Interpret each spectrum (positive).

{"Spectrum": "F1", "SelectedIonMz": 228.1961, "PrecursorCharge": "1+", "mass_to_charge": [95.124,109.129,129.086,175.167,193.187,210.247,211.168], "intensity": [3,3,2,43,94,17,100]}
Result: Tentative composition C13H26NO2+. This scan alone may not settle the call. Much of the strong signal is not assigned to this ion. It comes off at 10.2 min.

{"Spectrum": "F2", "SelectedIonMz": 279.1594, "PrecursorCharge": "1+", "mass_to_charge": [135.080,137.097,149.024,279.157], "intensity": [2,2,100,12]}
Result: Tentatively Dibutyl phthalate, CCCCOC(=O)c1ccccc1C(=O)OCCCC or a related isomer (C16H22O4, [M+H]+). Likely class: Benzene and substituted derivatives. (p = 0.51). It comes off at 9.9 min.
Assigned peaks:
- 149.024 C8H5O3+ loss of C8H18O
- 279.157 precursor
Ranked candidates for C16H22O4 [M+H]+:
- Dibutyl phthalate, CCCCOC(=O)c1ccccc1C(=O)OCCCC: 0.51
- Diisobutyl phthalate, CC(C)COC(=O)c1ccccc1C(=O)OCC(C)C: 0.07
- MEHP, CCCCC(CC)COC(=O)c1ccccc1C(=O)O: 0.05
- not listed: 0.37

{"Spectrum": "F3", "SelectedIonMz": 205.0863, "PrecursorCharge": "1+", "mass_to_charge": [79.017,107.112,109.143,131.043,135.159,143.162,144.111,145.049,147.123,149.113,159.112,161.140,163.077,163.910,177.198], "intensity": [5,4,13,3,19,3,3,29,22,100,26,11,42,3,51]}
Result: Tentative composition C12H13O3+. This scan alone may not settle the call. Much of the strong signal is not assigned to this ion. It comes off at 10.9 min.

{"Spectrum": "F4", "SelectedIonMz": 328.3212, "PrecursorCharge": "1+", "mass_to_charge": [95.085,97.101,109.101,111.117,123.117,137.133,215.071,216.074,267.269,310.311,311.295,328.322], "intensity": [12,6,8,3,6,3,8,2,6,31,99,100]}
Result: [M+H]+ of C20H41NO2; probably NAE 18:0, CCCCCCCCCCCCCCCCCC(=O)NCCO or a near isomer. Likely class: Organonitrogen compounds. (p = 0.70). It comes off at 10.7 min.
Assigned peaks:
- 95.085 C7H11+
- 97.101 C7H13+
- 109.101 C8H13+
- 123.117 C9H15+
- 267.269 C18H35O+ loss of C2H7NO
- 310.311 C20H40NO+ loss of H2O
- 311.295 C20H39O2+ loss of NH3
- 328.322 precursor
Ranked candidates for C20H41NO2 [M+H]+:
- NAE 18:0, CCCCCCCCCCCCCCCCCC(=O)NCCO: 0.70
- not listed: 0.30

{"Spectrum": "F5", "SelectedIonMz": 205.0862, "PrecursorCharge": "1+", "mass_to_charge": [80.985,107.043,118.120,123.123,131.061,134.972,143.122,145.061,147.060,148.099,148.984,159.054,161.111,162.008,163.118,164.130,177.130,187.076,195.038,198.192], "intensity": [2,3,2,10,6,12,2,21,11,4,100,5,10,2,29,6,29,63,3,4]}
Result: Tentative composition C12H13O3+. Much of the strong signal is not assigned to this ion. It comes off at 10.4 min.

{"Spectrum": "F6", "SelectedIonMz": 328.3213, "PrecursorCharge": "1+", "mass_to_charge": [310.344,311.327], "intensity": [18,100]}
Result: Composition C20H42NO2+; not identified further. Much of the strong signal is not assigned to this ion. It comes off at 10.9 min.

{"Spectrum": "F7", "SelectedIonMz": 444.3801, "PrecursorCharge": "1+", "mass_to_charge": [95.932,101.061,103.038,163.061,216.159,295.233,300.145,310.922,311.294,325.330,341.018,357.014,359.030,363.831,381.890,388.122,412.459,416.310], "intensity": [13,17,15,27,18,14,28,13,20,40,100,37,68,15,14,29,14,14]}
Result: Likely siloxane background ion. (p = 0.95). It comes off at 10.3 min.

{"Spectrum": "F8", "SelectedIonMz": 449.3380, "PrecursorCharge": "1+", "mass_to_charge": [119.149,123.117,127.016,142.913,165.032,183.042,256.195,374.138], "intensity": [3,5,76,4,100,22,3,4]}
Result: Tentative composition C26H45N2O4+. This scan alone may not settle the call. Much of the strong signal is not assigned to this ion. It comes off at 11.2 min.

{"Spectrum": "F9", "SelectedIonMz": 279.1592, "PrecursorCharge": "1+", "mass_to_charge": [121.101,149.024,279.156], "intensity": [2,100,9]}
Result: Tentatively Dibutyl phthalate, CCCCOC(=O)c1ccccc1C(=O)OCCCC or a related isomer (C16H22O4, [M+H]+). Likely class: Benzene and substituted derivatives. (p = 0.52). It comes off at 10.1 min.
Assigned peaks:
- 149.024 C8H5O3+ loss of C8H18O
- 279.156 precursor
Ranked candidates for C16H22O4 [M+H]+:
- Dibutyl phthalate, CCCCOC(=O)c1ccccc1C(=O)OCCCC: 0.52
- Octyl hydrogen phthalate, CCCCCCCCOC(=O)c1ccccc1C(=O)O: 0.06
- Diisobutyl phthalate, CC(C)COC(=O)c1ccccc1C(=O)OCC(C)C: 0.04
- not listed: 0.38

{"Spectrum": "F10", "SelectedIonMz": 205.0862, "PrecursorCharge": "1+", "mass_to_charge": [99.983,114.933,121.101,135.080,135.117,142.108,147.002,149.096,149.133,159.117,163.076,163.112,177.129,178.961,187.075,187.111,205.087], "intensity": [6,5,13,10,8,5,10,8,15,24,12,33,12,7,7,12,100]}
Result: Tentative composition C12H13O3+. This scan alone may not settle the call. It comes off at 10.3 min.

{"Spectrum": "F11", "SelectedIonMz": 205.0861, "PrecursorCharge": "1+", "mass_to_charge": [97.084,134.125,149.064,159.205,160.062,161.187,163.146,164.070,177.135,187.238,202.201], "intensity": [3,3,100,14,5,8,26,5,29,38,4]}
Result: Tentative composition C12H13O3+. This scan alone may not settle the call. Much of the strong signal is not assigned to this ion. It comes off at 10.2 min.

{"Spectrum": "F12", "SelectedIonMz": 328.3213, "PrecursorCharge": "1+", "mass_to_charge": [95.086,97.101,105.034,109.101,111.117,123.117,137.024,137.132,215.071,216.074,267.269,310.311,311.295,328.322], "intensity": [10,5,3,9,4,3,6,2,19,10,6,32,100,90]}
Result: [M+H]+ of C20H41NO2; probably NAE 18:0, CCCCCCCCCCCCCCCCCC(=O)NCCO or a near isomer. Likely class: Organonitrogen compounds. (p = 0.72). It comes off at 10.9 min.
Assigned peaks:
- 95.086 C7H11+
- 97.101 C7H13+
- 109.101 C8H13+
- 267.269 C18H35O+ loss of C2H7NO
- 310.311 C20H40NO+ loss of H2O
- 311.295 C20H39O2+ loss of NH3
- 328.322 precursor
Ranked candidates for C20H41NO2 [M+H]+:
- NAE 18:0, CCCCCCCCCCCCCCCCCC(=O)NCCO: 0.72
- not listed: 0.28

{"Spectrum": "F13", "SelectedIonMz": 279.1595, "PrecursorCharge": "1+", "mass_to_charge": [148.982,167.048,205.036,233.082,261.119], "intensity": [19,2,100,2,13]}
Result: Composition C16H23O4+; not identified further. This scan alone may not settle the call. Much of the strong signal is not assigned to this ion. It comes off at 10.8 min.

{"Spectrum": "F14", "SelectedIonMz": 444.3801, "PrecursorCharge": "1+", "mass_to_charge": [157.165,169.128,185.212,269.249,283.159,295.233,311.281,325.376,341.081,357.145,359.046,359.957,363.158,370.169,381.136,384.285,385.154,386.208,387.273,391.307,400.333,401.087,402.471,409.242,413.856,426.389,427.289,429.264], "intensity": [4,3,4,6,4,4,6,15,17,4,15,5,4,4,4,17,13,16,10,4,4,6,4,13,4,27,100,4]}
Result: Likely siloxane background ion. This scan alone may not settle the call. (p = 0.93). It comes off at 10.3 min.

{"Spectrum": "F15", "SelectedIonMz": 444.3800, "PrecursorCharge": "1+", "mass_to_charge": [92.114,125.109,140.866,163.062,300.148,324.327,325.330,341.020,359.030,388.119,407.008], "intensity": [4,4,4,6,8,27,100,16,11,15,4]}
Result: Likely siloxane background ion. This scan alone may not settle the call. (p = 0.93). It comes off at 10.2 min.

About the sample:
MS platform: LTQ Velos ETD
Run type: pooled QC
Method: LC-MS/MS lipidomics, positive mode
Data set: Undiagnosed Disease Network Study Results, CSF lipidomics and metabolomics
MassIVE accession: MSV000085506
